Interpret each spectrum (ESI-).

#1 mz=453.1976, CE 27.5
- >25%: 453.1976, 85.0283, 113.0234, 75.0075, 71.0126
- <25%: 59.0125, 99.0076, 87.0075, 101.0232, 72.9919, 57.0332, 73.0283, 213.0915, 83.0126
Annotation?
Likely formula C19H34O12 ([M-H]-, ion C19H33O12-).

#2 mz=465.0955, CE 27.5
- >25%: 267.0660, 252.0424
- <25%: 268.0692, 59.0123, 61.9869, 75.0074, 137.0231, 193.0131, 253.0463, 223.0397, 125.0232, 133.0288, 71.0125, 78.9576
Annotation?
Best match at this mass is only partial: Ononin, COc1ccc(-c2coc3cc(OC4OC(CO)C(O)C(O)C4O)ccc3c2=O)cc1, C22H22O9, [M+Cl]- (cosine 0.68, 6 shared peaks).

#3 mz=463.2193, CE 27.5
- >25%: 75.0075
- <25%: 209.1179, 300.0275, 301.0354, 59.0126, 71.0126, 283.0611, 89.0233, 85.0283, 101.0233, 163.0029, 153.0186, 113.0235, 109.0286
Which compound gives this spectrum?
Best ion formula, uncertain: C21H35O11-.

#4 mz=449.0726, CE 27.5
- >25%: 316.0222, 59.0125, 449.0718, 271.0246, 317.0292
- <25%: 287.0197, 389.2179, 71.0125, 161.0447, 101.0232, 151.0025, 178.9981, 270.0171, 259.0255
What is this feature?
[M-H]- of C20H18O12; probably Myricetin-3-O-xyloside, O=c1c(OC2OCC(O)C(O)C2O)c(-c2cc(O)c(O)c(O)c2)oc2cc(O)cc(O)c12 or a near isomer. Likely class: Flavonoids. Estimated probability 0.86.
Peaks:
  m/z 449.0718 C20H17O12- precursor
  m/z 316.0222 C15H8O8-•
  m/z 259.0255 C13H7O6-
  m/z 161.0447 C6H9O5-
Possible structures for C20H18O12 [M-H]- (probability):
  Betmidin, O=c1c(OC2OC(CO)C(O)C2O)c(-c2cc(O)c(O)c(O)c2)oc2cc(O)cc(O)c12 20%
  Myricetin-3-O-xyloside, O=c1c(OC2OCC(O)C(O)C2O)c(-c2cc(O)c(O)c(O)c2)oc2cc(O)cc(O)c12 13%
  something else 67%

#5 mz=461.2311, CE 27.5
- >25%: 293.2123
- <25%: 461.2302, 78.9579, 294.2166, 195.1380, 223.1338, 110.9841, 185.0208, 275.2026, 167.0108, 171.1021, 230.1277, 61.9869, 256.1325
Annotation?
Likely formula C22H39O8P ([M-H]-, ion C22H38O8P-). Likely class: Glycerophospholipids. Estimated probability 0.86.
Peaks:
  m/z 461.2302 C22H38O8P- precursor
  m/z 293.2123 C18H29O3-
  m/z 275.2026 C18H27O2-
  m/z 223.1338 C13H19O3-
Possible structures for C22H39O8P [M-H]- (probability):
  CCC=CCC1OC1CC=CCCCCCCCC(=O)OCC(O)COP(=O)(O)OC (in silico) 15%
  CCCCCC(=O)C=CC=CCCCCCCCC(=O)OCC(O)COP(=O)(O)OC (in silico) 7%
  something else 78%

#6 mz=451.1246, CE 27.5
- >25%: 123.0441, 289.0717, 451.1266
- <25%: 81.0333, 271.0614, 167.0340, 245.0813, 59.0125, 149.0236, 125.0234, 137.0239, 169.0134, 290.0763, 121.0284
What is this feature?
Precursor loses C6H10O5 to 289.0717, C6H12O6 to 271.0614.

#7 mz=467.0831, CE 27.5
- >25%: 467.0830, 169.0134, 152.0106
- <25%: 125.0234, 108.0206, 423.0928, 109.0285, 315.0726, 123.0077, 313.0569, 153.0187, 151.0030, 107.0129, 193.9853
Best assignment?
Precursor loses CO2 to 423.0928. Small ions: 108.0206 C4H2N3O-.

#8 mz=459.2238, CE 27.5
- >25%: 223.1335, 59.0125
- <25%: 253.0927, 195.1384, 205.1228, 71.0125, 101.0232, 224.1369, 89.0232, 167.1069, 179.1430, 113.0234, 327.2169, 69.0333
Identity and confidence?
Likely formula C22H36O10 ([M-H]-, ion C22H35O10-). Estimated probability 0.86.
Peaks:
  m/z 253.0927 C9H17O8-
  m/z 223.1335 C13H19O3-
  m/z 205.1228 C13H17O2-
  m/z 195.1384 C12H19O2-

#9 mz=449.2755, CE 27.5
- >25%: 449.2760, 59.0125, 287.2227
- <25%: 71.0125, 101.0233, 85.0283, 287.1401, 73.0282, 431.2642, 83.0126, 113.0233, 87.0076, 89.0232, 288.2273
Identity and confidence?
Precursor loses H2O to 431.2642, C6H10O5 to 287.2227.

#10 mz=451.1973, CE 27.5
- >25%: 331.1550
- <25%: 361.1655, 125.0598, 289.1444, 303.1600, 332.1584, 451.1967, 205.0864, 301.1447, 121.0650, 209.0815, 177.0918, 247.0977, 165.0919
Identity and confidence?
Likely formula C23H32O9 ([M-H]-, ion C23H31O9-). Estimated probability 0.74.
Peaks:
  m/z 451.1967 C23H31O9- precursor
  m/z 361.1655 C20H25O6-
  m/z 331.1550 C19H23O5-
  m/z 303.1600 C18H23O4-
  m/z 289.1444 C17H21O4-
  m/z 205.0864 C12H13O3-

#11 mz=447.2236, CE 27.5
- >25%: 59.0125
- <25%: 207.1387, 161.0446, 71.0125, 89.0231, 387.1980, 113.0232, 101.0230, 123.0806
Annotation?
Best ion formula, uncertain: C21H35O10-. The call may need more than this one scan.

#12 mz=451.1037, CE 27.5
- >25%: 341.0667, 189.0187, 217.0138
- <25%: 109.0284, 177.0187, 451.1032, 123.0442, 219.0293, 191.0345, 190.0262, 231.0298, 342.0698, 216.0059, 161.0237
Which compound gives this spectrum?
Likely formula C24H20O9 ([M-H]-, ion C24H19O9-). Likely class: Flavonoids. Estimated probability 1.00.
Peaks:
  m/z 451.1032 C24H19O9- precursor
  m/z 341.0667 C18H13O7-
  m/z 231.0298 C12H7O5-
  m/z 219.0293 C11H7O5-
  m/z 191.0345 C10H7O4-
  m/z 177.0187 C9H5O4-
  m/z 161.0237 C9H5O3-
Possible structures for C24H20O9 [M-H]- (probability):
  Cinchonain-Ib, O=C1CC(c2ccc(O)c(O)c2)c2c(cc(O)c3c2OC(c2ccc(O)c(O)c2)C(O)C3)O1 30%
  cinchonain Id, O=C1CC(c2ccc(O)c(O)c2)c2c(O)cc3c(c2O1)CC(O)C(c1ccc(O)c(O)c1)O3 21%
  O=C1CC(c2ccc(O)c(O)c2)c2c(cc3c(c2O)CC(O)C(c2ccc(O)c(O)c2)O3)O1 5%
  something else 44%

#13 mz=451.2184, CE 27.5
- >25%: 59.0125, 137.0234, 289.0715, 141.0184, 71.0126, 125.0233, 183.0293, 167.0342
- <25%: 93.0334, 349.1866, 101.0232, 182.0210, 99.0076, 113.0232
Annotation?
Composition C20H35O11-; not identified further.

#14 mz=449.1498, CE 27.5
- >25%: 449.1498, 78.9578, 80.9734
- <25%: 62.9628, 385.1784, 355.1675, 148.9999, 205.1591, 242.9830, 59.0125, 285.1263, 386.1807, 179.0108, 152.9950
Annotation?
Likely formula C19H32O8P2 ([M-H]-, ion C19H31O8P2-).

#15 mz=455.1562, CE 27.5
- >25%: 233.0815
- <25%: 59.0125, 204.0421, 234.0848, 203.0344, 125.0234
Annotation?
Best ion formula, uncertain: C21H27O11-. Estimated probability 0.60.
Peaks:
  m/z 233.0815 C13H13O4-
  m/z 204.0421 C11H8O4-•
  m/z 203.0344 C11H7O4-
Possible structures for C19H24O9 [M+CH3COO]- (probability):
  CCC(C)c1cc(=O)c2c(O)cc(OC3OC(CO)C(O)C(O)C3O)cc2o1 18%
  something else 82%

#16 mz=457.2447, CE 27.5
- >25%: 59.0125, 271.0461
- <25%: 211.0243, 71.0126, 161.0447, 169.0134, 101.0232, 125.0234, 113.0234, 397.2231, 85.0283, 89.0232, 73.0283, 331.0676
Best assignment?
Best ion formula, uncertain: C23H37O9-. The call may need more than this one scan.

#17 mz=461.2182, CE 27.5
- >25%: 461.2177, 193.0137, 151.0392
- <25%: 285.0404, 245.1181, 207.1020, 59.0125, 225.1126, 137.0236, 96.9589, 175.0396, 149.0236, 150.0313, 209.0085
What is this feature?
Small ions: 150.0313 C6H4N3O2-.

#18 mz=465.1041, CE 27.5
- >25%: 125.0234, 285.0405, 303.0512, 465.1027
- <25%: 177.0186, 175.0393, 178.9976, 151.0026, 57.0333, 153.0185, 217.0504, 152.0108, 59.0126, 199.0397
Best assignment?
Precursor loses C6H10O5 to 303.0512, C6H12O6 to 285.0405.

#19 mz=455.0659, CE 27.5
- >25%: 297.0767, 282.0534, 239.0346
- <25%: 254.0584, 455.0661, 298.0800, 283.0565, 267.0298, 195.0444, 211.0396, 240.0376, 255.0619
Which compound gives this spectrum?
No confident match or formula.

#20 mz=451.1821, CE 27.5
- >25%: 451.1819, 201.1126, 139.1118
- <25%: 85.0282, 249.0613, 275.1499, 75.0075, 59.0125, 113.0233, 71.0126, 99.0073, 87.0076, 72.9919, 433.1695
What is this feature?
Composition C19H31O12-; not identified further.

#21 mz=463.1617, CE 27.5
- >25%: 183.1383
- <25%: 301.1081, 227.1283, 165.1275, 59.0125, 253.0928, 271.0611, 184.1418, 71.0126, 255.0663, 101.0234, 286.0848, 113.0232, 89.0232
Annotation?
Precursor loses C6H10O5 to 301.1081.

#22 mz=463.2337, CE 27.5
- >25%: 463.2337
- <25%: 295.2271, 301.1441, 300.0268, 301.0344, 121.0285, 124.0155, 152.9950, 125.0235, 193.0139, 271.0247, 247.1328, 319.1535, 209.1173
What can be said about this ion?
Likely formula C25H36O8 ([M-H]-, ion C25H35O8-).

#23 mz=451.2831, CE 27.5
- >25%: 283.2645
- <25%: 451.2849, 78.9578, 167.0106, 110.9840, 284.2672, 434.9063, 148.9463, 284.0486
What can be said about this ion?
Tentative formulas, best first: C22H44O7P-, score 0.22.

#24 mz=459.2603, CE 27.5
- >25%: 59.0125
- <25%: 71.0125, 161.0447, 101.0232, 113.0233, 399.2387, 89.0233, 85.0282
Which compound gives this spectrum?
Best ion formula, uncertain: C23H39O9-. The call may need more than this one scan.

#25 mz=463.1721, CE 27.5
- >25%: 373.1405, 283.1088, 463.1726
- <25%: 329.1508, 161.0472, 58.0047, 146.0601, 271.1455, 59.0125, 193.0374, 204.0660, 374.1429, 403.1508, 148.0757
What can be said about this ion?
Best ion formula, uncertain: C22H27N2O9-. Estimated probability 0.59.
Peaks:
  m/z 463.1726 C22H27N2O9- precursor
  m/z 403.1508 C20H23N2O7-
  m/z 373.1405 C19H21N2O6-
  m/z 329.1508 C18H21N2O4-
  m/z 283.1088 C16H15N2O3-
  m/z 271.1455 C16H19N2O2-
  m/z 204.0660 C11H10NO3-
  m/z 193.0374 C9H7NO4-•

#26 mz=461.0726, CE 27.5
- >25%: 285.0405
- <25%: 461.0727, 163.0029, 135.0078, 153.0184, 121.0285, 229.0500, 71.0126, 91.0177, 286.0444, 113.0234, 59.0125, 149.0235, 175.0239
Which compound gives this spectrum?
Precursor loses C6H8O6 to 285.0405.

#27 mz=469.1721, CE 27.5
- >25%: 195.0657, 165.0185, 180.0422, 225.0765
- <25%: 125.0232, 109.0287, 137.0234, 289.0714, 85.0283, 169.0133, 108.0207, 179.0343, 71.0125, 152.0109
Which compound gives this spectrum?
Best ion formula, uncertain: C22H29O11-. The call may need more than this one scan. Estimated probability 0.64.
Peaks:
  m/z 289.0714 C15H13O6-
  m/z 225.0765 C11H13O5-
  m/z 195.0657 C10H11O4-
  m/z 180.0422 C9H8O4-•
  m/z 179.0343 C9H7O4-
  m/z 165.0185 C8H5O4-
  m/z 152.0109 C7H4O4-•
  m/z 109.0287 C6H5O2-

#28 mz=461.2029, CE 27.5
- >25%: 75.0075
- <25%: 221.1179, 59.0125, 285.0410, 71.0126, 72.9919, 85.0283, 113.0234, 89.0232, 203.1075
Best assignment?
Composition C21H33O11-; not identified further.

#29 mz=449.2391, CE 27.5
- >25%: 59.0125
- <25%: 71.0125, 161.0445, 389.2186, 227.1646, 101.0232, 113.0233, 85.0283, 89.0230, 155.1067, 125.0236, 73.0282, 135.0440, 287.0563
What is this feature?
Best ion formula, uncertain: C21H37O10-. The call may need more than this one scan.

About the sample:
Species named by the depositors: Indigofera bungeana
Acquired on: Q Exactive
Study: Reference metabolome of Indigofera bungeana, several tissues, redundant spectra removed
